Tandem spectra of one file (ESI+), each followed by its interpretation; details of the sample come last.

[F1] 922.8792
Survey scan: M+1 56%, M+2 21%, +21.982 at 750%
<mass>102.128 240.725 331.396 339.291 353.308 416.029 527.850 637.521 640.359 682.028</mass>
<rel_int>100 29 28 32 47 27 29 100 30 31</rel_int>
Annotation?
Best ion formula, uncertain: C58H116NO6+. Elutes at 1279 s. Energy setting: 30.

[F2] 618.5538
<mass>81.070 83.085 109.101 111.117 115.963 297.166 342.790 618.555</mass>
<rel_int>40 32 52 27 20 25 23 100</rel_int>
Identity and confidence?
Best ion formula, uncertain: C40H73O4+. Elutes at 1278 s. Energy setting: 30.

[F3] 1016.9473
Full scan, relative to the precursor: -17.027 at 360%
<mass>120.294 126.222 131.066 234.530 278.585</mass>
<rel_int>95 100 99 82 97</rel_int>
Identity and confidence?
Best ion formula, uncertain: C65H124NO6+. What was isolated is the M+2 isotope of that ion. Elutes at 1278 s. Energy setting: 30.

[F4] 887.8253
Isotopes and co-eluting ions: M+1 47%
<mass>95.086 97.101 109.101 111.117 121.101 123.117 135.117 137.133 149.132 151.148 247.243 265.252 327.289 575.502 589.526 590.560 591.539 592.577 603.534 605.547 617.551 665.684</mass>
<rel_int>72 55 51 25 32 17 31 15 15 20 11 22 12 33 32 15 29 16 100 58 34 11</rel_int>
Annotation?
Best ion formula, uncertain: C57H108NO5+. Elutes at 1279 s. Energy setting: 30.

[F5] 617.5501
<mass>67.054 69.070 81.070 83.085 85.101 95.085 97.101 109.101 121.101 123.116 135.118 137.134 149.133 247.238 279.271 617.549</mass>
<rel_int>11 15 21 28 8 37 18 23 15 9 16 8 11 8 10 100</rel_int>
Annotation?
Best ion formula, uncertain: C40H73O4+. Elutes at 1278 s. Energy setting: 30.
Annotated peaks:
  67.054 = C5H7+
  69.070 = C5H9+
  81.070 = C6H9+
  83.085 = C6H11+
  85.101 = C6H13+
  95.085 = C7H11+
  97.101 = C7H13+
  109.101 = C8H13+
  121.101 = C9H13+
  123.116 = C9H15+
  149.133 = C11H17+
  617.549 = C40H73O4+ (precursor)

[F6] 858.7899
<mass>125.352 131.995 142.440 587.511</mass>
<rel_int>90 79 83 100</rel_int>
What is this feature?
Best ion formula, uncertain: C55H104NO5+. Another ion of the same compound would help confirm this. Much of the strong signal is not assigned to this ion. Elutes at 1278 s. Energy setting: 30.

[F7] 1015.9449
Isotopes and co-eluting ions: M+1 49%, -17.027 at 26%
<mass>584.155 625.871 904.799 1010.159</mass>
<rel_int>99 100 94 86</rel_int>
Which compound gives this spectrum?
Best ion formula, uncertain: C65H124NO6+. What was isolated is the M+1 isotope of that ion. Elutes at 1279 s. Energy setting: 30.

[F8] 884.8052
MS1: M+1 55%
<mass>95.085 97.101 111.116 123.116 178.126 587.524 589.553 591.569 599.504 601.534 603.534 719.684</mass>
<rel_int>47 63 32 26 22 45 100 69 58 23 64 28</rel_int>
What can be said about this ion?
Best ion formula, uncertain: C57H106NO5+. Elutes at 1279 s. Energy setting: 30.
Annotated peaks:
  95.085 = C7H11+
  97.101 = C7H13+
  111.116 = C8H15+
  123.116 = C9H15+
  589.553 = C39H73O3+
  591.569 = C39H75O3+
  603.534 = C39H71O4+

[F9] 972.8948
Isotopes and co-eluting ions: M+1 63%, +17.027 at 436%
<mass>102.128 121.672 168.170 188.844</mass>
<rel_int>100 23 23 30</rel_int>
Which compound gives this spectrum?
Best ion formula, uncertain: C62H118NO6+. (p = 0.89). Elutes at 1279 s. Energy setting: 30.

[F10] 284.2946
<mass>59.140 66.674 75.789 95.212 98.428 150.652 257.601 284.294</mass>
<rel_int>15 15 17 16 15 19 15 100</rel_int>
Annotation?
Ion formula C18H38NO+; adduct and structure open. This scan alone may not settle the call. Much of the strong signal is not assigned to this ion. Elutes at 1279 s. Energy setting: 30.

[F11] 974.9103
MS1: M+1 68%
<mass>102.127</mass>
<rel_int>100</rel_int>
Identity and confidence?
Best ion formula, uncertain: C62H120NO6+. (p = 0.58). Elutes at 1279 s. Energy setting: 30.

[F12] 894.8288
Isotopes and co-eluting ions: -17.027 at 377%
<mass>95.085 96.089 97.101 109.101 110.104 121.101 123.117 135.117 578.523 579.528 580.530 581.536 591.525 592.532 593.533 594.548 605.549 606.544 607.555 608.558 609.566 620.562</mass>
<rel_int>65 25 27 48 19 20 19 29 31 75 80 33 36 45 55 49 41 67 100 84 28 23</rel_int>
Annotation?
Best ion formula, uncertain: C56H110NO6+. What was isolated is the M+2 isotope of that ion. Elutes at 1279 s. Energy setting: 30.

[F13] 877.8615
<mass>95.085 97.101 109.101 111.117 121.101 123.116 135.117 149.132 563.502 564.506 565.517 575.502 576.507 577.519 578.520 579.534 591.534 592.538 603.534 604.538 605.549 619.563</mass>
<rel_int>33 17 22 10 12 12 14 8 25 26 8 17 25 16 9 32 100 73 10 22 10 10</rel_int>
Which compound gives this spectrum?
Small ions: 149.132 C11H17+, 135.117 C10H15+, 123.116 C9H15+, 121.101 C9H13+, 111.117 C8H15+, 109.101 C8H13+, 97.101 C7H13+, 95.085 C7H11+. No confident formula. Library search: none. Elutes at 1278 s. Energy setting: 30.

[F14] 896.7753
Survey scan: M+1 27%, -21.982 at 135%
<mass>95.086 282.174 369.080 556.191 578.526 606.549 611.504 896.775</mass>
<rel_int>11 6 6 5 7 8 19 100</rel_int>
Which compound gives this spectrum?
Ion formula C56H104NaO6+; adduct and structure open. What was isolated is the M+1 isotope of that ion. Elutes at 1279 s. Energy setting: 30.

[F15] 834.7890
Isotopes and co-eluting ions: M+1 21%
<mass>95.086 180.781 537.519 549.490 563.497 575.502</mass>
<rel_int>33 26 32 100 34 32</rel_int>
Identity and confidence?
Best ion formula, uncertain: C53H104NO5+. Elutes at 1280 s. Energy setting: 30.

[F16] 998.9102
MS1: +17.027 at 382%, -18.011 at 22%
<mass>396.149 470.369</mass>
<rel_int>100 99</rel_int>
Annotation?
Best ion formula, uncertain: C64H120NO6+. This scan alone may not settle the call. Elutes at 1279 s. Energy setting: 30.

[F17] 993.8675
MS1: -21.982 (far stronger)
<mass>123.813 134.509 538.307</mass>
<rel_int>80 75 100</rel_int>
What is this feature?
Best ion formula, uncertain: C64H114NO6+. What was isolated is the M+1 isotope of that ion. Elutes at 1278 s. Energy setting: 30.

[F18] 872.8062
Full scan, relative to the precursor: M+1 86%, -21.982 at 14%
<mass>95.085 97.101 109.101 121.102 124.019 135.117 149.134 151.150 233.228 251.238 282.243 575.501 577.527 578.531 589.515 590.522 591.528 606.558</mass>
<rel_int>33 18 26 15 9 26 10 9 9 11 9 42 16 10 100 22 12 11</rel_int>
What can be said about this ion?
Best ion formula, uncertain: C56H106NO5+. Elutes at 1279 s. Energy setting: 30.

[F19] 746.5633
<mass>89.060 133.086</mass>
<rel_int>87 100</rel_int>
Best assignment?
Best ion formula, uncertain: C37H80NO13+. (p = 0.65). Elutes at 1278 s. Energy setting: 30.
Annotated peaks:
  89.060 = C4H9O2+
  133.086 = C6H13O3+

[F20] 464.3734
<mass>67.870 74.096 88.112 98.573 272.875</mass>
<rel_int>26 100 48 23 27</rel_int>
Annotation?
Ion formula C28H50NO4+; adduct and structure open. (p = 0.94). Elutes at 1278 s. Energy setting: 30.
Annotated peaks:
  74.096 = C4H12N+
  88.112 = C5H14N+

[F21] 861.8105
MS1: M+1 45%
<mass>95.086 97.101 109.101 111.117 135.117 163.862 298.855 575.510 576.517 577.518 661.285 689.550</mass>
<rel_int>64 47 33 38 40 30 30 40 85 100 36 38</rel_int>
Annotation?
Best ion formula, uncertain: C55H106NO5+. Elutes at 1279 s. Energy setting: 30.

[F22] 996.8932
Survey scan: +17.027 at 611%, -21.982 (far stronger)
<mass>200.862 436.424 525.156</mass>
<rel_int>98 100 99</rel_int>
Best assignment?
Best ion formula, uncertain: C64H118NO6+. This scan alone may not settle the call. Much of the strong signal is not assigned to this ion. Elutes at 1278 s. Energy setting: 30.

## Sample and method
Sample origin: Caenorhabditis elegans
Acquired on: Thermo Orbitrap ID-X Tribrid
Study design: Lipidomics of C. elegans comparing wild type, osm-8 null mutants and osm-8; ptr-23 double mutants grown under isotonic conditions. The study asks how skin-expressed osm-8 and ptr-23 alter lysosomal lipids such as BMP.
Time: day 1 adult
Medium: NGM plates with OP50, 51 mM NaCl
Method: positive mode lipidomics, C18
Material: whole worms (day 1 adults)
Genotype: wild type
Title: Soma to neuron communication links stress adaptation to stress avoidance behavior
